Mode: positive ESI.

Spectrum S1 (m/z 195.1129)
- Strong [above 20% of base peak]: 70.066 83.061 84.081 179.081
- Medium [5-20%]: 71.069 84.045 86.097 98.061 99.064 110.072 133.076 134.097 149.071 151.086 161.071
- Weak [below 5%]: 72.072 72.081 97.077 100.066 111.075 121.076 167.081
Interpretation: Best ion formula, uncertain: C10H15N2O2+. tR 464 s.
Peaks: 70.066: C4H8N+ loss of C6H7NO2 | 83.061: C4H7N2+ loss of C6H8O2 | 84.045: C4H6NO+ loss of C6H9NO | 84.081: C5H10N+ loss of C5H5NO2 | 86.097: C5H12N+ loss of C5H3NO2 | 97.077: C5H9N2+ loss of C5H6O2 | 98.061: C5H8NO+ loss of C5H7NO | 121.076: C7H9N2+ loss of C3H6O2 | 133.076: C8H9N2+ loss of C2H6O2 | 134.097: C9H12N+ loss of CH3NO2 | 149.071: C8H9N2O+ loss of C2H6O | 151.086: C8H11N2O+ loss of C2H4O | 161.071: C9H9N2O+ loss of CH6O | 167.081: C8H11N2O2+ loss of C2H4 | 179.081: C9H11N2O2+ loss of CH4

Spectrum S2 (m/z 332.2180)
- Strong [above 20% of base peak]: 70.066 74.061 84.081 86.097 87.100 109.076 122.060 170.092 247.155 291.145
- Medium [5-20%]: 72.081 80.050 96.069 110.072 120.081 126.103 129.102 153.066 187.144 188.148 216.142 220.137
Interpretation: C15H30N3O5+; most likely C15H29N3O5 as [M+H]+. No structure assigned. This scan alone may not settle the call. tR 464 s.
Peaks: 70.066: C4H8N+ | 72.081: C4H10N+ | 74.061: C3H8NO+ | 80.050: C5H6N+ | 84.081: C5H10N+ | 86.097: C5H12N+ | 109.076: C6H9N2+ | 110.072: C5H8N3+ | 120.081: C8H10N+ | 122.060: C7H8NO+ | 126.103: C6H12N3+ | 129.102: C6H13N2O+ | 153.066: C7H9N2O2+ loss of C8H21NO3 | 170.092: C7H12N3O2+ loss of C8H18O3 | 187.144: C9H19N2O2+ loss of C6H11NO3 | 247.155: C12H23O5+ loss of C3H7N3
Candidates for C15H29N3O5 [M+H]+, with the chance of each: 0.11 Thr-Val-Ile, CCC(C)C(NC(=O)C(NC(=O)C(N)C(C)O)C(C)C)C(=O)O | 0.05 Ile-Thr-Val, CCC(C)C(N)C(=O)NC(C(=O)NC(C(=O)O)C(C)C)C(C)O | 0.05 Leu-Thr-Val, CC(C)CC(N)C(=O)NC(C(=O)NC(C(=O)O)C(C)C)C(C)O | 0.79 none of these

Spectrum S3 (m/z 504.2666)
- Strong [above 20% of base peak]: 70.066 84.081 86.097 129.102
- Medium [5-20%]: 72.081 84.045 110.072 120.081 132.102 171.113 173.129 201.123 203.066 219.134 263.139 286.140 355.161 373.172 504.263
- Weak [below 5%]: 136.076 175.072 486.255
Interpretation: C21H38N5O9+; most likely C21H37N5O9 as [M+H]+. No structure assigned. This scan alone may not settle the call. tR 466 s.
Peaks: 70.066: C4H8N+ | 72.081: C4H10N+ | 84.045: C4H6NO+ | 84.081: C5H10N+ | 86.097: C5H12N+ | 110.072: C5H8N3+ | 120.081: C8H10N+ | 129.102: C6H13N2O+ | 132.102: C6H14NO2+ | 171.113: C8H15N2O2+ | 173.129: C8H17N2O2+ | 175.072: C6H11N2O4+ | 201.123: C9H17N2O3+ | 203.066: C7H11N2O5+ | 219.134: C9H19N2O4+ | 263.139: C14H19N2O3+ | 286.140: C12H20N3O5+ | 355.161: C15H23N4O6+ loss of C6H15NO3 | 373.172: C15H25N4O7+ loss of C6H13NO2 | 504.263: precursor

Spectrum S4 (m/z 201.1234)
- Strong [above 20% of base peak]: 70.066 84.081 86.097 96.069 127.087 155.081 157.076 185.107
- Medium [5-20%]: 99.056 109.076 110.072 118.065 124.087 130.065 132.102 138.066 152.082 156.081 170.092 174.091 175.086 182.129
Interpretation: Best ion formula, uncertain: C9H17N2O3+. Likely class: Carboxylic acids and derivatives. tR 467 s.
Peaks: 70.066: C4H8N+ loss of C5H9NO3 | 84.081: C5H10N+ loss of C4H7NO3 | 86.097: C5H12N+ loss of C4H5NO3 | 99.056: C4H7N2O+ loss of C5H10O2 | 109.076: C6H9N2+ loss of C3H8O3 | 118.065: C8H8N+ loss of CH9NO3 | 127.087: C6H11N2O+ loss of C3H6O2 | 130.065: C9H8N+ loss of H9NO3 | 132.102: C6H14NO2+ loss of C3H3NO | 155.081: C7H11N2O2+ loss of C2H6O

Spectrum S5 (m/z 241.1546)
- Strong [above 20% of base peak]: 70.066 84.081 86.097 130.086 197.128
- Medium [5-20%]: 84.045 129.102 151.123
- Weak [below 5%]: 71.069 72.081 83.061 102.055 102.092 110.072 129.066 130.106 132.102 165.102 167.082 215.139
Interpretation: Best ion formula, uncertain: C12H21N2O3+. This ion alone may not settle the call. tR 467 s.
Peaks: 70.066: C4H8N+ loss of C8H13NO3 | 83.061: C4H7N2+ loss of C8H14O3 | 84.045: C4H6NO+ loss of C8H15NO2 | 84.081: C5H10N+ loss of C7H11NO3 | 86.097: C5H12N+ loss of C7H9NO3 | 102.092: C5H12NO+ loss of C7H9NO2 | 129.102: C6H13N2O+ loss of C6H8O2 | 130.086: C6H12NO2+ loss of C6H9NO | 151.123: C9H15N2+ loss of C3H6O3 | 197.128: C10H17N2O2+ loss of C2H4O

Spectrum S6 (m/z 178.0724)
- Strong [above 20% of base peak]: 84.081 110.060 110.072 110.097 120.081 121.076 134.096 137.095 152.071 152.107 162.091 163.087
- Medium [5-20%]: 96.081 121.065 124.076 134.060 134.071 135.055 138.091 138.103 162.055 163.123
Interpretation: Low-mass fragments fit 134.071 C7H8N3+, 124.076 C7H10NO+, 121.076 C7H9N2+, 121.065 C8H9O+, 120.081 C8H10N+, 110.072 C5H8N3+, 110.060 C6H8NO+. tR 468 s.

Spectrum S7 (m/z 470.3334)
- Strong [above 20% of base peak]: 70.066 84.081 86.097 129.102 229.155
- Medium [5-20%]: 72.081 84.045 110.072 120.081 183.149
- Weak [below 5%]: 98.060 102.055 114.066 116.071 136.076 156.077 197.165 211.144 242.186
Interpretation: Low-mass fragments fit 129.102 C6H13N2O+, 120.081 C8H10N+, 110.072 C5H8N3+, 86.097 C5H12N+, 84.081 C5H10N+, 84.045 C4H6NO+, 72.081 C4H10N+, 70.066 C4H8N+. Ranked ion formulas (unconfirmed): C23H44N5O5+ 0.24. tR 469 s.

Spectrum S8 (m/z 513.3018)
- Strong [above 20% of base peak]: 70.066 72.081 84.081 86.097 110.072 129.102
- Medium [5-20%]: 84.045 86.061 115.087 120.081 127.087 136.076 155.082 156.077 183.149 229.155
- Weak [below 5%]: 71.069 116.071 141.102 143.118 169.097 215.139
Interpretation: Best ion formula, uncertain: C23H41N6O7+. This scan alone may not settle the call. tR 469 s.
Peaks: 70.066: C4H8N+ | 72.081: C4H10N+ | 84.045: C4H6NO+ | 84.081: C5H10N+ | 86.061: C4H8NO+ | 86.097: C5H12N+ | 110.072: C5H8N3+ | 115.087: C5H11N2O+ | 116.071: C5H10NO2+ | 120.081: C8H10N+ | 127.087: C6H11N2O+ | 129.102: C6H13N2O+ | 136.076: C8H10NO+ | 141.102: C7H13N2O+ | 143.118: C7H15N2O+ | 155.082: C7H11N2O2+ | 156.077: C6H10N3O2+ | 169.097: C8H13N2O2+ | 183.149: C10H19N2O+ | 215.139: C10H19N2O3+ | 229.155: C11H21N2O3+

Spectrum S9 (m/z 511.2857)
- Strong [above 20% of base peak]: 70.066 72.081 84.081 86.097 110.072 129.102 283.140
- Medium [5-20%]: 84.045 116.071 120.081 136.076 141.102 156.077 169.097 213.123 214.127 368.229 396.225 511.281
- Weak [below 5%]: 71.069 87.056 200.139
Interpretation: Best ion formula, uncertain: C23H39N6O7+. This scan alone may not settle the call. tR 470 s.
Peaks: 70.066: C4H8N+ | 72.081: C4H10N+ | 84.045: C4H6NO+ | 84.081: C5H10N+ | 86.097: C5H12N+ | 87.056: C3H7N2O+ | 110.072: C5H8N3+ | 116.071: C5H10NO2+ | 120.081: C8H10N+ | 129.102: C6H13N2O+ | 136.076: C8H10NO+ | 141.102: C7H13N2O+ | 156.077: C6H10N3O2+ | 169.097: C8H13N2O2+ | 213.123: C10H17N2O3+ | 283.140: C12H19N4O4+ | 368.229: C17H30N5O4+ loss of C6H9NO3 | 396.225: C18H30N5O5+ loss of C5H9NO2

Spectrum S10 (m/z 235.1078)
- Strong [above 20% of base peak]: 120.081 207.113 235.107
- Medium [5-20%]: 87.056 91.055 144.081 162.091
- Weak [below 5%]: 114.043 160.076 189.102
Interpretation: Tentatively CYCLO(-PHE-SER), O=C1NC(Cc2ccccc2)C(=O)NC1CO or a related isomer (C12H14N2O3, [M+H]+). tR 470 s.
Peaks: 87.056: C3H7N2O+ loss of C9H8O2 | 91.055: C7H7+ loss of C5H8N2O3 | 120.081: C8H10N+ loss of C4H5NO3 | 144.081: C10H10N+ loss of C2H5NO3 | 162.091: C10H12NO+ loss of C2H3NO2 | 189.102: C11H13N2O+ loss of CH2O2 | 207.113: C11H15N2O2+ loss of CO | 235.107: precursor
Candidates, with the chance of each: 0.61 CYCLO(-PHE-SER), O=C1NC(Cc2ccccc2)C(=O)NC1CO as [M+H]+ | 0.06 Ser-phe, NC(CO)C(=O)NC(Cc1ccccc1)C(=O)O as [M+H-H2O]+ | 0.33 none of these

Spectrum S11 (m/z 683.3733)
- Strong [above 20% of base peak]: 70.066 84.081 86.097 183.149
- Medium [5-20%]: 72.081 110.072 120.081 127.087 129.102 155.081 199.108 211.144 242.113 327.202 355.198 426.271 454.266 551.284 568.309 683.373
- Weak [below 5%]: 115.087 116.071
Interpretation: Low-mass fragments fit 155.081 C7H11N2O2+, 129.102 C6H13N2O+, 127.087 C6H11N2O+, 120.081 C8H10N+, 110.072 C5H8N3+, 86.097 C5H12N+, 84.081 C5H10N+, 72.081 C4H10N+, 70.066 C4H8N+. tR 471 s.

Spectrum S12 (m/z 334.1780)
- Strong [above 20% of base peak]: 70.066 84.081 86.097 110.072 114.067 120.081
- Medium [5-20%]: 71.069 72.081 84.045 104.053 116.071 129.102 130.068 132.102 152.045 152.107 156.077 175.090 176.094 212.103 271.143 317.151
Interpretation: Low-mass fragments fit 156.077 C6H10N3O2+, 152.107 C9H14NO+, 152.045 C6H6N3O2+, 132.102 C6H14NO2+, 129.102 C6H13N2O+, 120.081 C8H10N+, 116.071 C5H10NO2+, 114.067 C4H8N3O+, 110.072 C5H8N3+, 86.097 C5H12N+, 84.081 C5H10N+, 84.045 C4H6NO+, 72.081 C4H10N+, 70.066 C4H8N+. Ranked ion formulas (unconfirmed): C14H28N3O4S+ 0.35. tR 472 s.

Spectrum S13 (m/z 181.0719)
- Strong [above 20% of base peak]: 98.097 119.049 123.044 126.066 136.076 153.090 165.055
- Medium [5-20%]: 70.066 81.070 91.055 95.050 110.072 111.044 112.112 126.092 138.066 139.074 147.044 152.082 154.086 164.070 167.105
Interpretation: Best ion formula, uncertain: C7H9N4O2+. tR 472 s.

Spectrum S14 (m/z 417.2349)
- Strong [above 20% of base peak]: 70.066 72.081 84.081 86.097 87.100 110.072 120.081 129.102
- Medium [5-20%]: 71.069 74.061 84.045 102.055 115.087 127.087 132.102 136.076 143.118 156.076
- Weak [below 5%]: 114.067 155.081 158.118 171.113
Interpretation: Best ion formula, uncertain: C18H33N4O7+. tR 473 s.
Peaks: 70.066: C4H8N+ | 72.081: C4H10N+ | 74.061: C3H8NO+ | 84.045: C4H6NO+ | 84.081: C5H10N+ | 86.097: C5H12N+ | 102.055: C4H8NO2+ | 110.072: C5H8N3+ | 114.067: C4H8N3O+ | 115.087: C5H11N2O+ | 120.081: C8H10N+ | 127.087: C6H11N2O+ | 129.102: C6H13N2O+ | 132.102: C6H14NO2+ | 136.076: C8H10NO+ | 143.118: C7H15N2O+ | 155.081: C7H11N2O2+ | 156.076: C6H10N3O2+ | 158.118: C8H16NO2+ | 171.113: C8H15N2O2+

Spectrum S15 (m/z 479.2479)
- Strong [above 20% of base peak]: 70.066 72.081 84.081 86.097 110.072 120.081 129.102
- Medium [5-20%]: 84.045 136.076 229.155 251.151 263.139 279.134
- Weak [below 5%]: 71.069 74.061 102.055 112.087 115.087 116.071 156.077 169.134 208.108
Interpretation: C23H35N4O7+; most likely C23H34N4O7 as [M+H]+. No structure assigned. This scan alone may not settle the call. tR 473 s.
Peaks: 70.066: C4H8N+ | 72.081: C4H10N+ | 84.045: C4H6NO+ | 84.081: C5H10N+ | 86.097: C5H12N+ | 102.055: C4H8NO2+ | 110.072: C5H8N3+ | 112.087: C5H10N3+ | 115.087: C5H11N2O+ | 116.071: C5H10NO2+ | 120.081: C8H10N+ | 129.102: C6H13N2O+ | 136.076: C8H10NO+ | 156.077: C6H10N3O2+ | 169.134: C9H17N2O+ | 229.155: C11H21N2O3+ | 251.151: C12H19N4O2+ | 263.139: C14H19N2O3+ | 279.134: C14H19N2O4+

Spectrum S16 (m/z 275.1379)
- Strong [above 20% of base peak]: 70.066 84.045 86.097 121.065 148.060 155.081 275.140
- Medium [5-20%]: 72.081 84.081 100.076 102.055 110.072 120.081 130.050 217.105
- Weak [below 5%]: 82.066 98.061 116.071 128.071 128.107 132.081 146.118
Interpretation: Best ion formula, uncertain: C15H19N2O3+. This ion alone may not settle the call. tR 476 s.
Peaks: 70.066: C4H8N+ | 72.081: C4H10N+ | 82.066: C5H8N+ loss of C10H11NO3 | 84.045: C4H6NO+ loss of C11H13NO2 | 84.081: C5H10N+ loss of C10H9NO3 | 86.097: C5H12N+ loss of C10H7NO3 | 100.076: C5H10NO+ loss of C10H9NO2 | 102.055: C4H8NO2+ loss of C11H11NO | 116.071: C5H10NO2+ loss of C10H9NO | 120.081: C8H10N+ loss of C7H9NO3 | 121.065: C8H9O+ loss of C7H10N2O2 | 130.050: C5H8NO3+ loss of C10H11N | 132.081: C9H10N+ loss of C6H9NO3 | 155.081: C7H11N2O2+ loss of C8H8O | 275.140: precursor

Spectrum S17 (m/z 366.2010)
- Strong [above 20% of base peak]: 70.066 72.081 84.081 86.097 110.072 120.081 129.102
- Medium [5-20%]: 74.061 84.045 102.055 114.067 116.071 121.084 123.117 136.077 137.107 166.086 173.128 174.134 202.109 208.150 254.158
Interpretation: Tentatively Leu-Ser-Phe, CC(C)CC(N)C(=O)NC(CO)C(=O)NC(Cc1ccccc1)C(=O)O or a related isomer (C18H27N3O5, [M+H]+). tR 477 s.
Peaks: 70.066: C4H8N+ | 72.081: C4H10N+ | 74.061: C3H8NO+ | 84.045: C4H6NO+ | 84.081: C5H10N+ | 86.097: C5H12N+ | 102.055: C4H8NO2+ | 110.072: C5H8N3+ | 114.067: C4H8N3O+ | 116.071: C5H10NO2+ | 120.081: C8H10N+ | 123.117: C9H15+ | 129.102: C6H13N2O+ | 136.077: C8H10NO+ | 137.107: C8H13N2+ | 166.086: C9H12NO2+ | 173.128: C8H17N2O2+ loss of C10H11NO3
Candidates for C18H27N3O5 [M+H]+, with the chance of each: 0.06 Ser-Leu-Phe, CC(C)CC(NC(=O)C(N)CO)C(=O)NC(Cc1ccccc1)C(=O)O | 0.04 Leu-Ser-Phe, CC(C)CC(N)C(=O)NC(CO)C(=O)NC(Cc1ccccc1)C(=O)O | 0.90 none of these

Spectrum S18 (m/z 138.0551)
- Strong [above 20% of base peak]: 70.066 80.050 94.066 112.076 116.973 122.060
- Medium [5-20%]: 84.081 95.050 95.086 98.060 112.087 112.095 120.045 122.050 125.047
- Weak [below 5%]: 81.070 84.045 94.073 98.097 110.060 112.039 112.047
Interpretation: Composition C7H8NO2+; not identified further. tR 478 s.

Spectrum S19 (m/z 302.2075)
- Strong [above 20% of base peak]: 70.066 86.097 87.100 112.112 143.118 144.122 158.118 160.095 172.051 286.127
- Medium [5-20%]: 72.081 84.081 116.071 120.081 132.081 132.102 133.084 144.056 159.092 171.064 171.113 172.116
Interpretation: C14H28N3O4+; most likely C14H27N3O4 as [M+H]+. No structure assigned. This scan alone may not settle the call. tR 479 s.
Peaks: 70.066: C4H8N+ | 72.081: C4H10N+ | 84.081: C5H10N+ | 86.097: C5H12N+ | 112.112: C7H14N+ loss of C7H14N2O4 | 116.071: C5H10NO2+ loss of C9H18N2O2 | 120.081: C8H10N+ loss of C6H18N2O4 | 132.081: C9H10N+ loss of C5H18N2O4 | 132.102: C6H14NO2+ loss of C8H14N2O2 | 143.118: C7H15N2O+ loss of C7H13NO3 | 144.056: C8H6N3+ loss of C6H22O4 | 158.118: C8H16NO2+ loss of C6H12N2O2 | 159.092: C10H11N2+ loss of C4H17NO4 | 171.113: C8H15N2O2+ loss of C6H13NO2

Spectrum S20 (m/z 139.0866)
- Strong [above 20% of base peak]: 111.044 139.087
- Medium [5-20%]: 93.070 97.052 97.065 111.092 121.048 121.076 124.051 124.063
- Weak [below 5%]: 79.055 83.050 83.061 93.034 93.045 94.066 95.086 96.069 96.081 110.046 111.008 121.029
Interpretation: C7H11N2O+; most likely C7H10N2O as [M+H]+. No structure assigned. tR 484 s.

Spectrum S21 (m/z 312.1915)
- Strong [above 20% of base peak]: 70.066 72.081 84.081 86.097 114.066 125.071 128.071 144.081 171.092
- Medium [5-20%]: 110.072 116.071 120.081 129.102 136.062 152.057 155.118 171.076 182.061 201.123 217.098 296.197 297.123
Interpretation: Best ion formula, uncertain: C15H26N3O4+. tR 485 s.
Peaks: 70.066: C4H8N+ | 72.081: C4H10N+ | 84.081: C5H10N+ | 86.097: C5H12N+ | 110.072: C5H8N3+ | 114.066: C4H8N3O+ loss of C11H18O3 | 116.071: C5H10NO2+ loss of C10H16N2O2 | 120.081: C8H10N+ loss of C7H16N2O4 | 125.071: C6H9N2O+ loss of C9H17NO3 | 128.071: C6H10NO2+ loss of C9H16N2O2 | 129.102: C6H13N2O+ loss of C9H13NO3 | 144.081: C10H10N+ loss of C5H16N2O4 | 155.118: C8H15N2O+ loss of C7H11NO3 | 171.076: C7H11N2O3+ loss of C8H15NO | 171.092: C11H11N2+ loss of C4H15NO4 | 201.123: C9H17N2O3+ loss of C6H9NO | 217.098: C12H13N2O2+ loss of C3H13NO2

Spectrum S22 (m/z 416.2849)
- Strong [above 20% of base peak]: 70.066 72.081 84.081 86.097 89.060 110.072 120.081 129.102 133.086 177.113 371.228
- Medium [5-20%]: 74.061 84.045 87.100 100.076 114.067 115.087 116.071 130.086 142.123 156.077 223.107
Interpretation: Best ion formula, uncertain: C18H42NO9+. Likely class: Organooxygen compounds. This scan alone may not settle the call. tR 486 s.
Peaks: 89.060: C4H9O2+ | 133.086: C6H13O3+ | 177.113: C8H17O4+ | 371.228: C16H35O9+ loss of C2H7N

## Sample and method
Instrument: Q Exactive
Run type: medium control
Medium: SY
Extract: methanol
Data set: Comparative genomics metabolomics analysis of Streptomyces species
